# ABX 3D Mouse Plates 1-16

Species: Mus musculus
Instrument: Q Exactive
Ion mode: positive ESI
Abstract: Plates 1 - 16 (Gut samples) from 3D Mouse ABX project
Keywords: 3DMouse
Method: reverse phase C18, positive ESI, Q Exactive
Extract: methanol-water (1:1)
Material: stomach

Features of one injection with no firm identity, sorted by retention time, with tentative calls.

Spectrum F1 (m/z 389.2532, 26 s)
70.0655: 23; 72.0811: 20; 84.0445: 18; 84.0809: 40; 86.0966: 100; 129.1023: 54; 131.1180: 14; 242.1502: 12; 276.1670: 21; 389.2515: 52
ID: By mass alone: 131.1180 C6H15N2O+, 129.1023 C6H13N2O+, 86.0966 C5H12N+, 84.0809 C5H10N+, 84.0445 C4H6NO+, 72.0811 C4H10N+, 70.0655 C4H8N+.

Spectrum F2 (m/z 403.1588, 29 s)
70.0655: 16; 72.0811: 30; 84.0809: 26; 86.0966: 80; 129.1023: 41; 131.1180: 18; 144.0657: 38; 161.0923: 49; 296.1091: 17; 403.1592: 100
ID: Tentative composition C17H24N4NaO6+. This ion alone may not settle the call. (p = 0.73).
Assigned peaks: 403.1592 C17H24N4NaO6+ precursor | 296.1091 C10H17N4NaO5+• | 161.0923 C6H13N2O3+ | 144.0657 C6H10NO3+ | 131.1180 C6H15N2O+ | 129.1023 C6H13N2O+ | 86.0966 C5H12N+ | 84.0809 C5H10N+ | 72.0811 C4H10N+ | 70.0655 C4H8N+

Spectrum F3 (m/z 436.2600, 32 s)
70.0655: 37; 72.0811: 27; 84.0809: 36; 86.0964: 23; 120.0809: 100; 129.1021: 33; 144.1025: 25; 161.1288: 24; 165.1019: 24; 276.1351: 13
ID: By mass alone: 161.1288 C7H17N2O2+, 144.1025 C7H14NO2+, 129.1021 C6H13N2O+, 120.0809 C8H10N+, 86.0964 C5H12N+, 84.0809 C5H10N+, 72.0811 C4H10N+, 70.0655 C4H8N+. Ranked ion formulas (unconfirmed): C26H34N3O3+ (94% of fragment height).

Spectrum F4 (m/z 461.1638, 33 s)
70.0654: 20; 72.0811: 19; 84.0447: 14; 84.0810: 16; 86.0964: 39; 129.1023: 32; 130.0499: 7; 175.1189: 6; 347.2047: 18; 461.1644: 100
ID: [M+Na]+ of C19H26N4O8; a weak lead is Gln-Glu-Tyr, NC(=O)CCC(N)C(=O)NC(CCC(=O)O)C(=O)NC(Cc1ccc(O)cc1)C(=O)O or something close to it. This ion alone may not settle the call. (p = 0.52).
Assigned peaks: 461.1644 C19H26N4NaO8+ precursor | 175.1189 C6H15N4O2+ | 130.0499 C5H8NO3+ | 129.1023 C6H13N2O+ | 86.0964 C5H12N+ | 84.0810 C5H10N+ | 84.0447 C4H6NO+ | 72.0811 C4H10N+ | 70.0654 C4H8N+

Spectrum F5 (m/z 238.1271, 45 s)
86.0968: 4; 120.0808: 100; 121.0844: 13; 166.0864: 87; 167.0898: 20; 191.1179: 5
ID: Ion C12H17N2O3+, likely [M+H]+ of C12H16N2O3; structure open. What was isolated is the M+1 isotope of that ion. (p = 0.91)

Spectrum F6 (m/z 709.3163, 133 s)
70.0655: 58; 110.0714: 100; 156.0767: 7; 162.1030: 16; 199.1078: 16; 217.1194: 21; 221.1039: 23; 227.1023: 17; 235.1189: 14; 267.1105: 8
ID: By mass alone: 156.0767 C6H10N3O2+, 110.0714 C5H8N3+, 70.0655 C4H8N+.

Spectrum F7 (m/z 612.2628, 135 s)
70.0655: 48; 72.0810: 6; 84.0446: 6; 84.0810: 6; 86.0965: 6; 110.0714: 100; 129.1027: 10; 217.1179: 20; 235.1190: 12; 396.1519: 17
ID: By mass alone: 129.1027 C6H13N2O+, 110.0714 C5H8N3+, 86.0965 C5H12N+, 84.0810 C5H10N+, 84.0446 C4H6NO+, 72.0810 C4H10N+, 70.0655 C4H8N+.

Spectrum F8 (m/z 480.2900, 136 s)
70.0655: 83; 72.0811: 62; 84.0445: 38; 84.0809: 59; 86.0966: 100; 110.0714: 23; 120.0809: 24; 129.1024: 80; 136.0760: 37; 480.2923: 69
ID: Ion C20H39N7NaO5+, likely [M+Na]+ of C20H39N7O5; structure open. This ion alone may not settle the call. (p = 0.84).
Assigned peaks: 480.2923 C20H39N7NaO5+ precursor | 136.0760 C8H10NO+ | 129.1024 C6H13N2O+ | 120.0809 C8H10N+ | 110.0714 C5H8N3+ | 86.0966 C5H12N+ | 84.0809 C5H10N+ | 84.0445 C4H6NO+ | 72.0811 C4H10N+ | 70.0655 C4H8N+

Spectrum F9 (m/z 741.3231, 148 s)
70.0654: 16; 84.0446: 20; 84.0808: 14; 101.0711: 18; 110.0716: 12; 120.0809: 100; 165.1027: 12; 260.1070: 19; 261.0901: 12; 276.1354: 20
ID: By mass alone: 165.1027 C9H13N2O+, 120.0809 C8H10N+, 101.0711 C4H9N2O+, 84.0808 C5H10N+, 84.0446 C4H6NO+, 70.0654 C4H8N+.

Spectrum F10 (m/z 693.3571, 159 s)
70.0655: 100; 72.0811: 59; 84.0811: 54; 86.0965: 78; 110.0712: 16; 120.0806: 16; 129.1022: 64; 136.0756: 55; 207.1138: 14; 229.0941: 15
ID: Tentative composition C34H50N6NaO8+. This ion alone may not settle the call. (p = 0.70).
Assigned peaks: 136.0756 C8H10NO+ | 129.1022 C6H13N2O+ | 120.0806 C8H10N+ | 110.0712 C5H8N3+ | 86.0965 C5H12N+ | 84.0811 C5H10N+ | 72.0811 C4H10N+ | 70.0655 C4H8N+

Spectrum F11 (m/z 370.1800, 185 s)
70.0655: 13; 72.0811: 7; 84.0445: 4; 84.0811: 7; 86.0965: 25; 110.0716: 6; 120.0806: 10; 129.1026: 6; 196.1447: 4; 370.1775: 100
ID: By mass alone: 129.1026 C6H13N2O+, 120.0806 C8H10N+, 86.0965 C5H12N+, 84.0811 C5H10N+, 84.0445 C4H6NO+, 72.0811 C4H10N+, 70.0655 C4H8N+. Ranked ion formulas (unconfirmed): C17H28N3O4S+ (89% of fragment height).

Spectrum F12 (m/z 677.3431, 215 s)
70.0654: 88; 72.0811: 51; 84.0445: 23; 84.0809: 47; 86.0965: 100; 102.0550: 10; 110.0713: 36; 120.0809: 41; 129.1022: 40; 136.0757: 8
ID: By mass alone: 136.0757 C8H10NO+, 129.1022 C6H13N2O+, 120.0809 C8H10N+, 110.0713 C5H8N3+, 102.0550 C4H8NO2+, 86.0965 C5H12N+, 84.0809 C5H10N+, 84.0445 C4H6NO+, 72.0811 C4H10N+, 70.0654 C4H8N+.

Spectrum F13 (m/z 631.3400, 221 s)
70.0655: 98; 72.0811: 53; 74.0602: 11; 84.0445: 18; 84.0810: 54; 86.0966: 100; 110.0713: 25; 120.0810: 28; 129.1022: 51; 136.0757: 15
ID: By mass alone: 136.0757 C8H10NO+, 129.1022 C6H13N2O+, 120.0810 C8H10N+, 110.0713 C5H8N3+, 86.0966 C5H12N+, 84.0810 C5H10N+, 84.0445 C4H6NO+, 74.0602 C3H8NO+, 72.0811 C4H10N+, 70.0655 C4H8N+.

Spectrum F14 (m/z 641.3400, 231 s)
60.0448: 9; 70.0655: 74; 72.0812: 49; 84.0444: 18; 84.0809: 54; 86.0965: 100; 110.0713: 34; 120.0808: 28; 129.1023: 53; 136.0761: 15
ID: By mass alone: 136.0761 C8H10NO+, 129.1023 C6H13N2O+, 120.0808 C8H10N+, 110.0713 C5H8N3+, 86.0965 C5H12N+, 84.0809 C5H10N+, 84.0444 C4H6NO+, 72.0812 C4H10N+, 70.0655 C4H8N+, 60.0448 C2H6NO+.

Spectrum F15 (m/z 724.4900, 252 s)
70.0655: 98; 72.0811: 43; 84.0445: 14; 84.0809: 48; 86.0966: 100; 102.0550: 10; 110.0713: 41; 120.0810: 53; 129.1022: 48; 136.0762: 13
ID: By mass alone: 136.0762 C8H10NO+, 129.1022 C6H13N2O+, 120.0810 C8H10N+, 110.0713 C5H8N3+, 102.0550 C4H8NO2+, 86.0966 C5H12N+, 84.0809 C5H10N+, 84.0445 C4H6NO+, 72.0811 C4H10N+, 70.0655 C4H8N+.
